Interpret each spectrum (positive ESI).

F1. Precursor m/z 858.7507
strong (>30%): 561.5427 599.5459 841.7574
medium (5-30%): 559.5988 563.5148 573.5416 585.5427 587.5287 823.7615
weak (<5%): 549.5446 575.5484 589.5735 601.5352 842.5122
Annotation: Ion formula C54H100NO6+; adduct and structure open. This scan alone may not settle the call. Observed at 26.9 min.

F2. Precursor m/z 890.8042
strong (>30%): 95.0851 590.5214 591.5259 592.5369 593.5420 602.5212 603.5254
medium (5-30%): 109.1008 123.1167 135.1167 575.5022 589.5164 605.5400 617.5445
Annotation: Best ion formula, uncertain: C56H106NO6+. The selected precursor is its M+2 isotope peak. Observed at 27.8 min.

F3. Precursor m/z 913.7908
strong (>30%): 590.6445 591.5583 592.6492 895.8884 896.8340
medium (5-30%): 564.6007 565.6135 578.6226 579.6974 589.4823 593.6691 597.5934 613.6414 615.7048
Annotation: Best ion formula, uncertain: C57H105N2O6+. This ion alone may not settle the call. Observed at 27.2 min.

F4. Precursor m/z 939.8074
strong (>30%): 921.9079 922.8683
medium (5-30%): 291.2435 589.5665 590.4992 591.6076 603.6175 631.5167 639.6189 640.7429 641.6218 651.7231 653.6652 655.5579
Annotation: Ion formula C59H107N2O6+; adduct and structure open. This ion alone may not settle the call. Observed at 27.2 min.

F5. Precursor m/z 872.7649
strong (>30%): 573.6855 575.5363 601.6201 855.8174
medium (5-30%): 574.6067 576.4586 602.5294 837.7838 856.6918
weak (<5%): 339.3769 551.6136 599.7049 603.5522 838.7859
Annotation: Best ion formula, uncertain: C55H102NO6+. Observed at 27.0 min.

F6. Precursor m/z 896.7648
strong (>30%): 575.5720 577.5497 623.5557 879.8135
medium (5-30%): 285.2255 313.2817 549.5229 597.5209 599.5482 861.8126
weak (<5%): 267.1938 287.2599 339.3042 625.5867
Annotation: Best ion formula, uncertain: C57H102NO6+. Observed at 27.1 min.

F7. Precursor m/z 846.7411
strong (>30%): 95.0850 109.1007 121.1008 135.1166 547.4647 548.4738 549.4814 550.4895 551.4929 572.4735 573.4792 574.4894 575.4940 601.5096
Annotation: Ion formula C53H98NO6+; adduct and structure open. The selected precursor is its M+2 isotope peak. Observed at 26.7 min.

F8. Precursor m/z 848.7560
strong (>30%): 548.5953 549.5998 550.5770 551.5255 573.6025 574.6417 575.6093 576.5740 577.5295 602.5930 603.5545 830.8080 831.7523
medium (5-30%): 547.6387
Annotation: Best ion formula, uncertain: C53H100NO6+. The selected precursor is its M+2 isotope peak. Observed at 27.0 min.

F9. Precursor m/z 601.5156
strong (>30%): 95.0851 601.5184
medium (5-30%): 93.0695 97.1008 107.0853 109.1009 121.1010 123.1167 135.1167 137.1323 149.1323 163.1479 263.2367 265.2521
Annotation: Best ion formula, uncertain: C39H69O4+. Observed at 27.5 min.
Fragment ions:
93.0695 C7H9+
95.0851 C7H11+
97.1008 C7H13+
107.0853 C8H11+
109.1009 C8H13+
121.1010 C9H13+
123.1167 C9H15+
135.1167 C10H15+
137.1323 C10H17+
149.1323 C11H17+
163.1479 C12H19+
263.2367 C18H31O+
265.2521 C18H33O+
601.5184 C39H69O4+ precursor

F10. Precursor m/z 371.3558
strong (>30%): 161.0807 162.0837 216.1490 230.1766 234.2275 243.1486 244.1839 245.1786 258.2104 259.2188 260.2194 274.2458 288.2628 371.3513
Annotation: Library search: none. Formula: undetermined. Low-mass fragments fit 161.0807 C7H13O4+. Observed at 27.8 min.

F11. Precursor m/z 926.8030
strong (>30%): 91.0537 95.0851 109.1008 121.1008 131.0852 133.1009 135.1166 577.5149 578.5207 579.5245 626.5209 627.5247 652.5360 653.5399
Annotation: Ion formula C59H106NO6+; adduct and structure open. The selected precursor is its M+2 isotope peak. Observed at 27.4 min.

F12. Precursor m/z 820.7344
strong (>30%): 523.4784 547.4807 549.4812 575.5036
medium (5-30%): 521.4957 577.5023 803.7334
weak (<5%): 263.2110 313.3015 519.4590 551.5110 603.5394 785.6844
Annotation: Best ion formula, uncertain: C51H98NO6+. This scan alone may not settle the call. Observed at 27.1 min.

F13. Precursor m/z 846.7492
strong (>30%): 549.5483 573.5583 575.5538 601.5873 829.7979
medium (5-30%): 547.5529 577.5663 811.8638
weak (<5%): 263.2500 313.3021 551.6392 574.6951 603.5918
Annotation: Ion formula C53H100NO6+; adduct and structure open. This scan alone may not settle the call. Observed at 27.1 min.

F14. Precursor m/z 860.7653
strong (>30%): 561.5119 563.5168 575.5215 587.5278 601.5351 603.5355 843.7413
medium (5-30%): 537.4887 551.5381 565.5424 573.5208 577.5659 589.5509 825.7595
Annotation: Best ion formula, uncertain: C54H102NO6+. Observed at 27.4 min.

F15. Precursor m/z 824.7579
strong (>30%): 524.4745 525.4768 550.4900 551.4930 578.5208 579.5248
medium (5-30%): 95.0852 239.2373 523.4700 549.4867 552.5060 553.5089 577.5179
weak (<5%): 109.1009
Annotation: Ion formula C51H100NO6+; adduct and structure open. The selected precursor is its M+2 isotope peak. Observed at 27.6 min.

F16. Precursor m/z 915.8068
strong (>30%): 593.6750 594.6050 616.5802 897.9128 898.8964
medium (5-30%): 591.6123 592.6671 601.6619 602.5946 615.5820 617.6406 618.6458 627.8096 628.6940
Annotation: Best ion formula, uncertain: C57H107N2O6+. This ion alone may not settle the call. Observed at 27.7 min.

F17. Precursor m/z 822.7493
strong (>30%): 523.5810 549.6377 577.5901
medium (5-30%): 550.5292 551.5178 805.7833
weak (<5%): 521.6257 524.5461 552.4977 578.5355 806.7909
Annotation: Best ion formula, uncertain: C51H100NO6+. This scan alone may not settle the call. Observed at 27.5 min.

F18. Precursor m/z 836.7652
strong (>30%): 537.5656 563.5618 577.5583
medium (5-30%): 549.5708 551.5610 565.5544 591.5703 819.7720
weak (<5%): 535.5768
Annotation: Best ion formula, uncertain: C52H102NO6+. This scan alone may not settle the call. Observed at 27.8 min.

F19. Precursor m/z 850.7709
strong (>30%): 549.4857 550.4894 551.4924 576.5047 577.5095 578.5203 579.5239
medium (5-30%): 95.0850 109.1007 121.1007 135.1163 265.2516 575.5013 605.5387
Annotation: Best ion formula, uncertain: C53H102NO6+. The selected precursor is its M+2 isotope peak. Observed at 27.5 min.

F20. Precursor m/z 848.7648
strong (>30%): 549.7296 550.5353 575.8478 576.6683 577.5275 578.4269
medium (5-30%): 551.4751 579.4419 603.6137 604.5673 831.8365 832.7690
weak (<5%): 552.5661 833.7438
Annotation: Best ion formula, uncertain: C53H102NO6+. Observed at 27.4 min.

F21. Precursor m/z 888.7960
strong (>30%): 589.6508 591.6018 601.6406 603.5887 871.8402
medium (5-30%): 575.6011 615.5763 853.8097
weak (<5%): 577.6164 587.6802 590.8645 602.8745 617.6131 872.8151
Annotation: Best ion formula, uncertain: C56H106NO6+. Observed at 27.8 min.

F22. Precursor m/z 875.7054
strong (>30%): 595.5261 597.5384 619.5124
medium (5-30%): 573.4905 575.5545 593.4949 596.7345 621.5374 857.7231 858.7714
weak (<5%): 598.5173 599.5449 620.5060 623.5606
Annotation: Ion formula C55H96NaO6+; adduct and structure open. This scan alone may not settle the call. Observed at 26.7 min.

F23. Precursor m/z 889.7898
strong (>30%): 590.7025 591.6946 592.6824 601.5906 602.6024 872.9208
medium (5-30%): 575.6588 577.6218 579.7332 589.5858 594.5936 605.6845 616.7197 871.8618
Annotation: Best ion formula, uncertain: C55H105N2O6+. This ion alone may not settle the call. Observed at 27.6 min.

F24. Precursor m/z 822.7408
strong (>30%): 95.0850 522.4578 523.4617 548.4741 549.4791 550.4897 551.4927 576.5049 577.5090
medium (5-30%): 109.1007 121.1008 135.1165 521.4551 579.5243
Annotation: Ion formula C51H98NO6+; adduct and structure open. The selected precursor is its M+2 isotope peak. Observed at 27.0 min.

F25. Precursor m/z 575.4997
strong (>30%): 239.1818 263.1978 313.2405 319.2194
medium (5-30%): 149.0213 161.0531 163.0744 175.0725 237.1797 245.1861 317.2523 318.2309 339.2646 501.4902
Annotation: Best ion formula, uncertain: C37H67O4+. This scan alone may not settle the call. Observed at 27.2 min.

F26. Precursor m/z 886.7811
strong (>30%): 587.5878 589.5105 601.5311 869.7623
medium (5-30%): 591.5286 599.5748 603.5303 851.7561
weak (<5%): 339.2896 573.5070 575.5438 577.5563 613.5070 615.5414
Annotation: Best ion formula, uncertain: C56H104NO6+. Observed at 27.3 min.

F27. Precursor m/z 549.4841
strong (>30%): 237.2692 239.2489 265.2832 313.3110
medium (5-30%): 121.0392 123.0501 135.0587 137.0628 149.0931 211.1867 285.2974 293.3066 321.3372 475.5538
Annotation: Ion formula C35H65O4+; adduct and structure open. This scan alone may not settle the call. Observed at 27.5 min.

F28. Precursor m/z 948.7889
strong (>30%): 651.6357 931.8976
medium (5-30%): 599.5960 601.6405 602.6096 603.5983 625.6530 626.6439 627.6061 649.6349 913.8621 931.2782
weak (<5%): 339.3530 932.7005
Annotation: Best ion formula, uncertain: C61H104NO6+. The selected precursor is its M+2 isotope peak. Observed at 26.9 min.

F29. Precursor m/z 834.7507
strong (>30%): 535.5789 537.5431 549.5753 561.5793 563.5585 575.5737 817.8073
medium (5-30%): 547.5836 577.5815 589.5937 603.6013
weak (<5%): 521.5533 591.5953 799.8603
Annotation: Best ion formula, uncertain: C52H100NO6+. Observed at 27.2 min.

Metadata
Sample origin: Homo sapiens
Mass spectrometer: LTQ Velos ETD
Material: blood plasma
Method: LC-MS/MS lipidomics positive mode
Clinical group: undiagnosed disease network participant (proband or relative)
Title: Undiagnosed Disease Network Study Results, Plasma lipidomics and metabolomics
